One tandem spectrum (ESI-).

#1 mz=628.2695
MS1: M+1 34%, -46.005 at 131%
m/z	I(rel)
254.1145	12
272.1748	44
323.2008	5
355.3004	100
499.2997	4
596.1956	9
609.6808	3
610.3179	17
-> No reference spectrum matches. Formula candidates: C35H41F3NO4S- (71% of fragment height). Eluted at 63.7 min. CE 35.

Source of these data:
Listed for the study as a whole: Petroselinum crispum, blank sample
Acquired on: LTQ-FT (Thermo Fisher Scientific)
Run details: organism: Petroselinum crispum; tissue: root; treatment: cultivation shelf grown, 34S labeled; cultivar: Paramount
Title: LC-MS analysis of parsley
